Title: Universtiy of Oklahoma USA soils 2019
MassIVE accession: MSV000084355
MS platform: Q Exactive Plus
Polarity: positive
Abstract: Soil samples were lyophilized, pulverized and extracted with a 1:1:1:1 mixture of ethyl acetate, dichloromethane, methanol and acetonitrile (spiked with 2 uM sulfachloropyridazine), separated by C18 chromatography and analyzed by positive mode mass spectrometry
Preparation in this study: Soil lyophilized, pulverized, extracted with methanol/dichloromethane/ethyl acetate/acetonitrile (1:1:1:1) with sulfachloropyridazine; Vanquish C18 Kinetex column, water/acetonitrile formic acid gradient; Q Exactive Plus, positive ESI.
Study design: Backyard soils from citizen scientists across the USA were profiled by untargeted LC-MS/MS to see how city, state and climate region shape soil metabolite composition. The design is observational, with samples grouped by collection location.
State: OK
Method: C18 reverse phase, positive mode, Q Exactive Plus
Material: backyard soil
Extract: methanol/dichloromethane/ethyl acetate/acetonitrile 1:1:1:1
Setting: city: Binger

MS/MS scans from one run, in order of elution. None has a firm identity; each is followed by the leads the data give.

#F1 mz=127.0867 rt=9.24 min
58.0658|17.7 [C3H8N+ (C3H3NO lost)]
59.0611|60.4 [C2H7N2+ (C4H4O lost)]
69.0340|28.9 [C4H5O+ (C2H6N2 lost)]
81.0452|49.4 [C4H5N2+ (C2H6O lost)]
81.0703|18.5
84.0448|28.0 [C4H6NO+ (C2H5N lost)]
85.0649|10.6 [C5H9O+ (CH2N2 lost)]
85.0761|24.9 [C4H9N2+ (C2H2O lost)]
86.0602|17.2 [C4H8NO+ (C2H3N lost)]
95.8540|11.0
109.0397|10.6
109.0759|51.6 [C6H9N2+ (H2O lost)]
110.0238|66.6
127.0869|100.0 [C6H11N2O+ (precursor)]
What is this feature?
Ion C6H11N2O+, likely [M+H]+ of C6H10N2O; structure open. (p = 0.77)

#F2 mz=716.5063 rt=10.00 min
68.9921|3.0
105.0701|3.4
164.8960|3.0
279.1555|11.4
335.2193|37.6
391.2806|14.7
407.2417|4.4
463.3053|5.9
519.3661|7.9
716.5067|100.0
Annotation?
Fragments with one fitting formula: 105.0701 C8H9+. Ranked ion formulas (unconfirmed): C40H71NNaO8+ 0.12.

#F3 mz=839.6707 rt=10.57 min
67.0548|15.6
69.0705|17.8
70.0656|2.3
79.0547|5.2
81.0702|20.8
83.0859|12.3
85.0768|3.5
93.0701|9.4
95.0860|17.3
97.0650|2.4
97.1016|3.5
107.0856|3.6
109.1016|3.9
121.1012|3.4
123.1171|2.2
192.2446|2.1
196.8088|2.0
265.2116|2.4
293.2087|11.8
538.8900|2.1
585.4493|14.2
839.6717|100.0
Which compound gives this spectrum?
Fragments with one fitting formula: 123.1171 C9H15+, 121.1012 C9H13+, 109.1016 C8H13+, 107.0856 C8H11+, 97.1016 C7H13+, 95.0860 C7H11+, 93.0701 C7H9+, 85.0768 C4H9N2+, 83.0859 C6H11+, 81.0702 C6H9+, 79.0547 C6H7+, 70.0656 C4H8N+, 69.0705 C5H9+, 67.0548 C5H7+.

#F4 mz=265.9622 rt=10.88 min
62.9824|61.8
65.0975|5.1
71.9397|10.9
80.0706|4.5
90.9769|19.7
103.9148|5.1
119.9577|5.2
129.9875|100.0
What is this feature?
Likely inorganic or metal-containing ion. (p = 0.80)
